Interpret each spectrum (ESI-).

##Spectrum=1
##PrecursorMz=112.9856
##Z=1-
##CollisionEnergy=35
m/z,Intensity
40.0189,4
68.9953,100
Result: [M-H]- of C2HF3O2; a weak lead is Trifluoroacetic acid, O=C(O)C(F)(F)F or something close to it. Class: Carboxylic acids and derivatives. RT 308 s.
Peak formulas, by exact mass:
- 68.9953 CF3-
Ranked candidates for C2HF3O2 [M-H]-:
- 0.49 Trifluoroacetic acid, O=C(O)C(F)(F)F
- 0.51 none of these

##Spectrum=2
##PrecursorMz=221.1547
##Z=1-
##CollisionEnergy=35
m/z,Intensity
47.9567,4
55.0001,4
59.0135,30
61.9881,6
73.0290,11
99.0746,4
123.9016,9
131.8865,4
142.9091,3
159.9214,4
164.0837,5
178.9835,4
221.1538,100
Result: Composition C14H21O2-; not identified further. This scan alone may not settle the call. RT 307 s.
Peak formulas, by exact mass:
- 59.0135 C2H3O2-
- 73.0290 C3H5O2-
- 164.0837 C10H12O2-•
- 221.1538 C14H21O2- (precursor)

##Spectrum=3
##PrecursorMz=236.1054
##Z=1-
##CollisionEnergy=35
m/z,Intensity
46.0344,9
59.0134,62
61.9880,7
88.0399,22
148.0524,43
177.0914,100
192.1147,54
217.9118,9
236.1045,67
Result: Losses from the precursor: CO2 to 192.1147. Fragments with one fitting formula: 88.0399 C3H6NO2-, 59.0134 C2H3O2-. Tentative formulas, best first: C9H19NO4P-, score 0.18. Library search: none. RT 307 s.

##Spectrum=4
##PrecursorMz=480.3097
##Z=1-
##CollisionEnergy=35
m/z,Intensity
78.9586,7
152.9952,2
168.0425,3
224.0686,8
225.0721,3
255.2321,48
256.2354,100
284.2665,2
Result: Composition C23H47NO7P-; not identified further. Some main peaks are unassigned, so the spectrum may be mixed. RT 306 s.

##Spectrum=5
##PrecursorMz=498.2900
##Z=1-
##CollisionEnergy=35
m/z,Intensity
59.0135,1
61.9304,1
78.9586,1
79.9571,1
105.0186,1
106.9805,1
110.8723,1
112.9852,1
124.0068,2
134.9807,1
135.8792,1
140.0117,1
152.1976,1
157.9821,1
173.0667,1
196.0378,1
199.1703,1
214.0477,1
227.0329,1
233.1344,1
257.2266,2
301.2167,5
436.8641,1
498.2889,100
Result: Ion formula probably C26H44NO6S-. RT 305 s.
Peak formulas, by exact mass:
- 59.0135 C2H3O2-
- 105.0186 C3H5O4-
- 106.9805 C2H3O3S-
- 124.0068 C2H6NO3S-
- 140.0117 C6H4O4-•
- 199.1703 C12H23O2-
- 214.0477 C9H10O6-•
- 227.0329 C13H7O4-
- 257.2266 C19H29-
- 301.2167 C20H29O2-
- 498.2889 C26H44NO6S- (precursor)
Ranked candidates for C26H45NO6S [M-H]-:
- 0.09 CC(CCC(=O)NCCS(=O)(=O)O)C1CCC2C3C(O)CC4CCCCC4(C)C3CC(O)C12C
- 0.04 Taurodeoxycholic acid, CC(CCC(=O)NCCS(=O)(=O)O)C1CCC2C3CCC4CC(O)CCC4(C)C3CC(O)C12C
- 0.87 none of these

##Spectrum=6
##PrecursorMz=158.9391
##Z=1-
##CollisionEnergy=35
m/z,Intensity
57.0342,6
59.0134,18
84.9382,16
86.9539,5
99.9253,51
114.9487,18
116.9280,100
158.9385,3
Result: Reads as inorganic or metal-containing ion. RT 308 s.

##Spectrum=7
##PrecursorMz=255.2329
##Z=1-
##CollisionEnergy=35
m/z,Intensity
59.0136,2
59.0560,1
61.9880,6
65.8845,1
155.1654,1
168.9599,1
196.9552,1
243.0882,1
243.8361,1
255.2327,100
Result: Ion formula probably C16H31O2-. Possibly formed in the source. RT 306 s.

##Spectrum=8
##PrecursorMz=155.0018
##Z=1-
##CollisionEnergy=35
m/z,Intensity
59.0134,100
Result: Composition C3H7O5S-; not identified further. This scan alone may not settle the call. RT 306 s.
Peak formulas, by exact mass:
- 59.0134 C2H3O2-

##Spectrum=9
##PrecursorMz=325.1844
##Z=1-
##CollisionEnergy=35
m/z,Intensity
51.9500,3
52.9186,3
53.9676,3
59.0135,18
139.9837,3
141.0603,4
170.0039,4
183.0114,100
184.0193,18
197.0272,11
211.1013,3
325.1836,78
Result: [M-H]- of C18H30O3S; a weak lead is 4-dodecan-6-ylbenzenesulfonic acid, CCCCCCC(CCCCC)c1ccc(S(=O)(=O)O)cc1 or something close to it. Class: Benzene and substituted derivatives. RT 308 s.
Peak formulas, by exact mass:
- 59.0135 C2H3O2-
- 183.0114 C8H7O3S-
- 184.0193 C8H8O3S-•
- 197.0272 C9H9O3S-
- 325.1836 C18H29O3S- (precursor)
Ranked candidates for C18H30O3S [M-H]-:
- 0.30 4-dodecan-3-ylbenzenesulfonic acid, CCCCCCCCCC(CC)c1ccc(S(=O)(=O)O)cc1
- 0.09 4-dodecan-2-ylbenzenesulfonic acid, CCCCCCCCCCC(C)c1ccc(S(=O)(=O)O)cc1
- 0.03 4-dodecan-6-ylbenzenesulfonic acid, CCCCCCC(CCCCC)c1ccc(S(=O)(=O)O)cc1
- 0.03 4-(4,6,8-trimethylnonan-3-yl)benzenesulfonic acid, CCC(c1ccc(S(=O)(=O)O)cc1)C(C)CC(C)CC(C)C
- 0.55 none of these

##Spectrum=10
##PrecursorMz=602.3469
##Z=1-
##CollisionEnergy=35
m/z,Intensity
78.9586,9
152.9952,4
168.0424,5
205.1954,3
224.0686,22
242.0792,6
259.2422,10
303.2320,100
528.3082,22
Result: Ion formula probably C30H53NO9P-. Class: Glycerophospholipids. RT 308 s.
Peak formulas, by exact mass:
- 78.9586 O3P-
- 168.0424 C4H11NO4P-
- 224.0686 C7H15NO5P-
- 242.0792 C7H17NO6P-
- 259.2422 C19H31-
- 303.2320 C20H31O2-
- 528.3082 C27H47NO7P-

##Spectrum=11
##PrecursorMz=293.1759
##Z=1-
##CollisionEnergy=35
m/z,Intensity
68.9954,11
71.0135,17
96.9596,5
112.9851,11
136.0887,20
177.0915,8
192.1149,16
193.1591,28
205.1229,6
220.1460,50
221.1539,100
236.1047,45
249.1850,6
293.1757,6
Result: [M-H]- of C17H26O4; probably CC(C)(C)C1=CC(O)(CCC(=O)O)C=C(C(C)(C)C)C1=O or a near isomer. Class: Prenol lipids. RT 307 s.
Peak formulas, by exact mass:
- 71.0135 C3H3O2-
- 136.0887 C9H12O-•
- 177.0915 C11H13O2-
- 192.1149 C12H16O2-•
- 193.1591 C13H21O-
- 205.1229 C13H17O2-
- 220.1460 C14H20O2-•
- 221.1539 C14H21O2-
- 236.1047 C13H16O4-•
- 249.1850 C16H25O2-
- 293.1757 C17H25O4- (precursor)
Ranked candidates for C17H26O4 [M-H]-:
- 0.48 CC(C)(C)C1=CC(O)(CCC(=O)O)C=C(C(C)(C)C)C1=O
- 0.52 none of these

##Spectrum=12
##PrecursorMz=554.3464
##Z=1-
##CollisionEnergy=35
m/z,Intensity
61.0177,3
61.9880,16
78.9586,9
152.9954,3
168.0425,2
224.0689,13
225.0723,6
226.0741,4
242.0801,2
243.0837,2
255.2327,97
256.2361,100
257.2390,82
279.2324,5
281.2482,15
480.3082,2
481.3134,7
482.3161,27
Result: Composition C26H53NO9P-; not identified further. RT 305 s.

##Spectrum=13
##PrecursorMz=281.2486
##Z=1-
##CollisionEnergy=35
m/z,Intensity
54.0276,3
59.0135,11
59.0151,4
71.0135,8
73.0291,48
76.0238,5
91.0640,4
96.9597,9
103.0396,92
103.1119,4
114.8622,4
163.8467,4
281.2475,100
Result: Ion formula probably C18H33O2-. This scan alone may not settle the call. RT 305 s.

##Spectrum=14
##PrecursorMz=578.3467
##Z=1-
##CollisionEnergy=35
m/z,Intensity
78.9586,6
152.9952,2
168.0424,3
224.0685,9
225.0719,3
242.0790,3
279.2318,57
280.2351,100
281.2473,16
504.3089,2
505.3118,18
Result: Ion formula probably C28H53NO9P-. RT 306 s.

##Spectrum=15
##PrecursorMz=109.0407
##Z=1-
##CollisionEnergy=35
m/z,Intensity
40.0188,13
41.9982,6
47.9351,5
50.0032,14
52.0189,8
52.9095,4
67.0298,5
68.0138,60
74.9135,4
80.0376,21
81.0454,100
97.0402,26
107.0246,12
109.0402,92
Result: [M-H]- of C5H6N2O; best candidate, uncertain: Imidazole-4-acetaldehyde, O=CCc1c[nH]cn1. Class: Azoles. RT 307 s.
Peak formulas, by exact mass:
- 40.0188 C2H2N-
- 41.9982 CNO-
- 50.0032 C3N-
- 52.0189 C3H2N-
- 67.0298 C3H3N2-
- 68.0138 C3H2NO-
- 80.0376 C4H4N2-•
- 81.0454 C4H5N2-
- 109.0402 C5H5N2O- (precursor)
Ranked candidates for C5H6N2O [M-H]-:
- 0.56 Imidazole-4-acetaldehyde, O=CCc1c[nH]cn1
- 0.07 2-methyl-1H-imidazole-5-carbaldehyde, Cc1ncc(C=O)[nH]1
- 0.03 2-(1H-imidazol-2-yl)ethenol, OC=Cc1ncc[nH]1
- 0.34 none of these

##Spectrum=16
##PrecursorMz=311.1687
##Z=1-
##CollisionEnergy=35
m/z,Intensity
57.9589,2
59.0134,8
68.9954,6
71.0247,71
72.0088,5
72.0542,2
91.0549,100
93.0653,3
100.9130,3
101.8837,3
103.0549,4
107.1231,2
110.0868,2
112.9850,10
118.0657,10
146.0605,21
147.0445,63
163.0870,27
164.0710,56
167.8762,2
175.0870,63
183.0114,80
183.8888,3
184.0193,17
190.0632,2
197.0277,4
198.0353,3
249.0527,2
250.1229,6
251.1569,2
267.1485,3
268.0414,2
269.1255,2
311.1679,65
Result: Likely formula C17H28O3S ([M-H]-, ion C17H27O3S-). Class: Benzene and substituted derivatives. This scan alone may not settle the call. The spectrum may be mixed. RT 308 s.
Peak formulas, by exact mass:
- 59.0134 C2H3O2-
- 91.0549 C7H7-
- 147.0445 C9H7O2-
- 183.0114 C8H7O3S-
- 184.0193 C8H8O3S-•
- 197.0277 C9H9O3S-
- 311.1679 C17H27O3S- (precursor)
Ranked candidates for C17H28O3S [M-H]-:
- 0.12 4-undecan-3-ylbenzenesulfonic acid, CCCCCCCCC(CC)c1ccc(S(=O)(=O)O)cc1
- 0.10 4-undecan-6-ylbenzenesulfonic acid, CCCCCC(CCCCC)c1ccc(S(=O)(=O)O)cc1
- 0.06 C11-LAS, CCCCCCC(CCCC)c1ccc(S(=O)(=O)O)cc1
- 0.06 4-undecan-2-ylbenzenesulfonic acid, CCCCCCCCCC(C)c1ccc(S(=O)(=O)O)cc1
- 0.66 none of these

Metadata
Species: Homo sapiens
Instrument: Thermo Orbitrap Fusion Lumos Tribrid
Preparation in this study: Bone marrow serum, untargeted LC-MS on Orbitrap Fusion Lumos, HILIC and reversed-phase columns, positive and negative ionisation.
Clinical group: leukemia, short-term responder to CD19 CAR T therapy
Material: bone marrow serum
Treatment: CD19 CAR T cell therapy
Method: HILIC negative
Time: day 28 after CAR T infusion
Study: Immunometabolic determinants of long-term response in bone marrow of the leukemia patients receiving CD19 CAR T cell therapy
